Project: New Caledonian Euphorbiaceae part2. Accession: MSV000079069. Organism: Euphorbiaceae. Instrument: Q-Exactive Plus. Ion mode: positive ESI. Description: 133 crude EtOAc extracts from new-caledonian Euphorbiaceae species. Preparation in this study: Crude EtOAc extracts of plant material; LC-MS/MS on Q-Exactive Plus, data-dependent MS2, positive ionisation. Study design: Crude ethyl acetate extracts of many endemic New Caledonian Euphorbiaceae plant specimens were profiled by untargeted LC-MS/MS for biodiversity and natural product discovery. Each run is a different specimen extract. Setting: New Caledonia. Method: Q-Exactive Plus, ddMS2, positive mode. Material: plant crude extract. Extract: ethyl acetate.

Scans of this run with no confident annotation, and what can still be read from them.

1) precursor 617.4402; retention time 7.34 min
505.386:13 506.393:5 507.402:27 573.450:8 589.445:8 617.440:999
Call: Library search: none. No confident formula.

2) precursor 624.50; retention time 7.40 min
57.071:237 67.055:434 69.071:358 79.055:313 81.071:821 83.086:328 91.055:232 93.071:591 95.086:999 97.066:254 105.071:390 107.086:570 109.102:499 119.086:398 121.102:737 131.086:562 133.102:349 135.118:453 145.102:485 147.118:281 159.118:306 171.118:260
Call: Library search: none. No confident formula. Fragments with one fitting formula: 171.118 C13H15+, 159.118 C12H15+, 147.118 C11H15+, 135.118 C10H15+, 133.102 C10H13+, 131.086 C10H11+.

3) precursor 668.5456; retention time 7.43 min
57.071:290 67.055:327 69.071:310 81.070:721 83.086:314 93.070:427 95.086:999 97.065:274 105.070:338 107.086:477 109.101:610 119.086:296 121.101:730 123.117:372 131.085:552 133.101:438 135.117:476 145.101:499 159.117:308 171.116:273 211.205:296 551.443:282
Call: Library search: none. No confident formula. Fragments with one fitting formula: 159.117 C12H15+, 145.101 C11H13+, 135.117 C10H15+, 133.101 C10H13+, 131.085 C10H11+, 123.117 C9H15+, 121.101 C9H13+, 119.086 C9H11+, 109.101 C8H13+, 107.086 C8H11+, 105.070 C8H9+, 97.065 C6H9O+, 95.086 C7H11+, 93.070 C7H9+, 83.086 C6H11+, 81.070 C6H9+, 69.071 C5H9+, 67.055 C5H7+, 57.071 C4H9+.
